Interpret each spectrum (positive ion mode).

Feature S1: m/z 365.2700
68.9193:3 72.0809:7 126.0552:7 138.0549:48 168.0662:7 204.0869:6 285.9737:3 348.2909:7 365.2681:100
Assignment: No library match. Formula: undetermined. Fragments with one fitting formula: 138.0549 C7H8NO2+, 126.0552 C6H8NO2+, 72.0809 C4H10N+. Elutes at 317 s.

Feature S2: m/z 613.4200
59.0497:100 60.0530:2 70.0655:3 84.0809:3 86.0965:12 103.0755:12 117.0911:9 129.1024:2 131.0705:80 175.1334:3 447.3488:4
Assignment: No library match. Candidate ion formulas, none certain: C36H57N2O6+ (score 0.20, explains 86%). Fragments with one fitting formula: 131.0705 C6H11O3+, 117.0911 C6H13O2+, 103.0755 C5H11O2+, 86.0965 C5H12N+, 59.0497 C3H7O+. Elutes at 313 s.

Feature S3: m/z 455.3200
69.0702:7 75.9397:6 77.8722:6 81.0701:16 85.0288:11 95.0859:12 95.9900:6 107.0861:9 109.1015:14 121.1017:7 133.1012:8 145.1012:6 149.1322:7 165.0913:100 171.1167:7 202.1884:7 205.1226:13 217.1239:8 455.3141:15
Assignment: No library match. Candidate ion formulas, none certain: C22H47O9+ (score 0.21, explains 79%). Fragments with one fitting formula: 171.1167 C13H15+, 149.1322 C11H17+, 145.1012 C11H13+, 133.1012 C10H13+, 121.1017 C9H13+, 109.1015 C8H13+, 107.0861 C8H11+, 95.0859 C7H11+, 85.0288 C4H5O2+, 81.0701 C6H9+, 69.0702 C5H9+. Elutes at 315 s.

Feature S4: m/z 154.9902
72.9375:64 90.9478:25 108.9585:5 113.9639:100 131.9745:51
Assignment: Reads as inorganic or metal-containing ion. Confidence 0.80. Elutes at 314 s.

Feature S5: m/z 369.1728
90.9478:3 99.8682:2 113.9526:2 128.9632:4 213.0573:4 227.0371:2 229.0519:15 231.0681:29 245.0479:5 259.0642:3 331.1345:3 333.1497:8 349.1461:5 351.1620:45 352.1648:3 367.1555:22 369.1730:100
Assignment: Likely iron adduct ion: FeC18H33O4+. Confidence 0.64. Elutes at 318 s.

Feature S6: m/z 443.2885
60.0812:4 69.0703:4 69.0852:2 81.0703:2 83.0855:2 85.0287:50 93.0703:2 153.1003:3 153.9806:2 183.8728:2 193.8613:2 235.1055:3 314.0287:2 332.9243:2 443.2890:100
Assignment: Tentative composition C26H39N2O4+. This scan alone may not settle the call. Confidence 0.80. Elutes at 319 s.
Fragment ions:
  m/z 60.0812 C3H10N+
  m/z 69.0703 C5H9+
  m/z 81.0703 C6H9+
  m/z 83.0855 C6H11+
  m/z 85.0287 C4H5O2+
  m/z 443.2890 C26H39N2O4+ precursor

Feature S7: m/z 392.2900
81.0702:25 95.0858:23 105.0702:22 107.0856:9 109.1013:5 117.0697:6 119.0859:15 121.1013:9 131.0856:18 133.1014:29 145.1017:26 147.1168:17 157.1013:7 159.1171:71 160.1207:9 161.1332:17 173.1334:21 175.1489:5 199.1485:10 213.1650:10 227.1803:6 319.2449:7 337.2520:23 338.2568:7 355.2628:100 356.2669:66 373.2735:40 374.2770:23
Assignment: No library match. Formula: undetermined. Fragments with one fitting formula: 173.1334 C13H17+, 161.1332 C12H17+, 159.1171 C12H15+, 157.1013 C12H13+, 147.1168 C11H15+, 145.1017 C11H13+, 133.1014 C10H13+, 131.0856 C10H11+, 121.1013 C9H13+, 119.0859 C9H11+, 117.0697 C9H9+, 109.1013 C8H13+, 107.0856 C8H11+, 105.0702 C8H9+, 95.0858 C7H11+, 81.0702 C6H9+. Elutes at 313 s.

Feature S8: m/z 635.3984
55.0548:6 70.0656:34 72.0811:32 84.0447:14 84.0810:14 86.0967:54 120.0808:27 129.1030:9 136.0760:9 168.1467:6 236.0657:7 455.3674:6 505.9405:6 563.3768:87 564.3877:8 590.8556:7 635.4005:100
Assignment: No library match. Formula: undetermined. Fragments with one fitting formula: 136.0760 C8H10NO+, 129.1030 C6H13N2O+, 120.0808 C8H10N+, 86.0967 C5H12N+, 84.0810 C5H10N+, 84.0447 C4H6NO+, 72.0811 C4H10N+, 70.0656 C4H8N+, 55.0548 C4H7+. Possible markers: 120.0808 (phenylalanine immonium), 86.0967 (leucine or isoleucine immonium), 84.0810 (lysine or pipecolate immonium). Elutes at 312 s.

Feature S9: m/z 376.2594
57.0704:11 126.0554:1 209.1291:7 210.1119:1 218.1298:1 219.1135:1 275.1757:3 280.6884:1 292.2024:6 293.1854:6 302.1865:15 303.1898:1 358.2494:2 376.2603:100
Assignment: Likely CC(C)(C)C(=O)Nc1cc(NC(=O)C(C)(C)C)cc(NC(=O)C(C)(C)C)c1 (C21H33N3O3, [M+H]+). Likely class: Benzene and substituted derivatives. Confidence 0.76. Elutes at 318 s.
Possible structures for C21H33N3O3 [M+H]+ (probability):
  CC(C)(C)C(=O)Nc1cc(NC(=O)C(C)(C)C)cc(NC(=O)C(C)(C)C)c1 0.76
  something else 0.24
Fragment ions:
  m/z 57.0704 C4H9+ (*C(C)(C)C)
  m/z 126.0554 C6H8NO2+
  m/z 209.1291 C11H17N2O2+
  m/z 210.1119 C11H16NO3+
  m/z 218.1298 C12H16N3O+
  m/z 219.1135 C12H15N2O2+
  m/z 275.1757 C16H23N2O2+ (*c1cc(NC(=O)C(C)(C)C)cc(NC(=O)C(C)(C)C)c1)
  m/z 292.2024 C16H26N3O2+ (*Nc1cc(NC(=O)C(C)(C)C)cc(NC(=O)C(C)(C)C)c1)
  m/z 293.1854 C16H25N2O3+
  m/z 302.1865 C17H24N3O2+
  m/z 358.2494 C21H32N3O2+
  m/z 376.2603 C21H34N3O3+ precursor

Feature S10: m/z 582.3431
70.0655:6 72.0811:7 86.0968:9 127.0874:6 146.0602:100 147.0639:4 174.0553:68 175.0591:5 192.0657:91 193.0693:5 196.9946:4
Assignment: Tentative composition C34H48NO7+. Confidence 0.51. Elutes at 327 s.
Fragment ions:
  m/z 70.0655 C4H8N+
  m/z 72.0811 C4H10N+
  m/z 86.0968 C5H12N+
  m/z 146.0602 C9H8NO+
  m/z 174.0553 C10H8NO2+
  m/z 192.0657 C10H10NO3+

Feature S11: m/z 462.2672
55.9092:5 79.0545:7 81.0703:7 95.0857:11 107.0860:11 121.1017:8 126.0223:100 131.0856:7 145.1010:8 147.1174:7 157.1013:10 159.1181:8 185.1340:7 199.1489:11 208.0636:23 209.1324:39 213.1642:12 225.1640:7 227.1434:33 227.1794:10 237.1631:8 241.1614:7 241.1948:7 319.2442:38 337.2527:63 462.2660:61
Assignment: Tentative composition C26H40NO4S+. Confidence 0.64. Elutes at 315 s.
Fragment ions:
  m/z 79.0545 C6H7+
  m/z 81.0703 C6H9+
  m/z 95.0857 C7H11+
  m/z 107.0860 C8H11+
  m/z 121.1017 C9H13+
  m/z 126.0223 C2H8NO3S+
  m/z 131.0856 C10H11+
  m/z 145.1010 C11H13+
  m/z 147.1174 C11H15+
  m/z 157.1013 C12H13+
  m/z 199.1489 C15H19+
  m/z 208.0636 C7H14NO4S+
  m/z 209.1324 C16H17+
  m/z 213.1642 C16H21+
  m/z 225.1640 C17H21+
  m/z 227.1434 C16H19O+
  m/z 227.1794 C17H23+
  m/z 237.1631 C18H21+
  m/z 241.1614 C14H25OS+
  m/z 241.1948 C18H25+
  m/z 337.2527 C24H33O+
  m/z 462.2660 C26H40NO4S+ precursor

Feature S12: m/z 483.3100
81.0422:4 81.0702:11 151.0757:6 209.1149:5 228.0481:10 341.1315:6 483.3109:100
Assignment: Tentative composition C28H44NaO5+. This scan alone may not settle the call. Elutes at 326 s.

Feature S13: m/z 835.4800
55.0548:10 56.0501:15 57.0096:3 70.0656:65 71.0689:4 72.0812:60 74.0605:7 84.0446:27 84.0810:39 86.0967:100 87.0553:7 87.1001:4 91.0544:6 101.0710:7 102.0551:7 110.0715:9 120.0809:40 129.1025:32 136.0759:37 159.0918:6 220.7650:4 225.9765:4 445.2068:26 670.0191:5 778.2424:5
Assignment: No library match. Formula: undetermined. Fragments with one fitting formula: 159.0918 C10H11N2+, 136.0759 C8H10NO+, 129.1025 C6H13N2O+, 120.0809 C8H10N+, 110.0715 C5H8N3+, 102.0551 C4H8NO2+, 101.0710 C4H9N2O+, 91.0544 C7H7+, 87.0553 C3H7N2O+, 86.0967 C5H12N+, 84.0810 C5H10N+, 84.0446 C4H6NO+, 74.0605 C3H8NO+, 72.0812 C4H10N+, 70.0656 C4H8N+, 56.0501 C3H6N+, 55.0548 C4H7+. Possible markers: 136.0759 (tyrosine immonium), 120.0809 (phenylalanine immonium), 86.0967 (leucine or isoleucine immonium). Elutes at 323 s.

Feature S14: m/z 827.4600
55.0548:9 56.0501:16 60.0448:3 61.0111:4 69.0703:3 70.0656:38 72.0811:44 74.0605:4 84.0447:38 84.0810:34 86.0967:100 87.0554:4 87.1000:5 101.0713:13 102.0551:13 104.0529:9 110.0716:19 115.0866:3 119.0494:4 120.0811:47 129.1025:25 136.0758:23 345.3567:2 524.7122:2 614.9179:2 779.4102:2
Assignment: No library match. Formula: undetermined. Fragments with one fitting formula: 136.0758 C8H10NO+, 129.1025 C6H13N2O+, 120.0811 C8H10N+, 110.0716 C5H8N3+, 102.0551 C4H8NO2+, 101.0713 C4H9N2O+, 86.0967 C5H12N+, 84.0810 C5H10N+, 84.0447 C4H6NO+, 72.0811 C4H10N+, 70.0656 C4H8N+, 56.0501 C3H6N+, 55.0548 C4H7+. Possible markers: 136.0758 (tyrosine immonium), 120.0811 (phenylalanine immonium), 110.0716 (histidine immonium). Elutes at 320 s.

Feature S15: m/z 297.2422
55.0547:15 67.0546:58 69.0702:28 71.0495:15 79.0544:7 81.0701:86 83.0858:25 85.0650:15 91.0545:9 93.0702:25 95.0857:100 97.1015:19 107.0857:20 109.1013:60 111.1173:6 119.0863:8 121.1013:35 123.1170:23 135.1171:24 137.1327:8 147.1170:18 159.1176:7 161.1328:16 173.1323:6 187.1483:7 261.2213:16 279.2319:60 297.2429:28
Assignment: Tentatively the lipid FA 18:1;O2 (C18H34O4, [M+H-H2O]+). Confidence 0.55. Elutes at 316 s.
Fragment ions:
  m/z 55.0547 C4H7+
  m/z 67.0546 C5H7+
  m/z 69.0702 C5H9+
  m/z 71.0495 C4H7O+
  m/z 79.0544 C6H7+
  m/z 81.0701 C6H9+
  m/z 83.0858 C6H11+
  m/z 85.0650 C5H9O+
  m/z 91.0545 C7H7+
  m/z 93.0702 C7H9+
  m/z 95.0857 C7H11+
  m/z 97.1015 C7H13+
  m/z 107.0857 C8H11+
  m/z 109.1013 C8H13+
  m/z 111.1173 C8H15+
  m/z 119.0863 C9H11+
  m/z 121.1013 C9H13+
  m/z 123.1170 C9H15+
  m/z 135.1171 C10H15+
  m/z 137.1327 C10H17+
  m/z 147.1170 C11H15+
  m/z 159.1176 C12H15+
  m/z 161.1328 C12H17+
  m/z 261.2213 C18H29O+
  m/z 279.2319 C18H31O2+
  m/z 297.2429 C18H33O3+ precursor

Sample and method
Organism: Mus musculus
MS platform: Q Exactive
Material: caecum
Extract: methanol-water (1:1)
Method: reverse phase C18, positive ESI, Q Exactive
Project: ABX 3D Mouse Plates 1-16
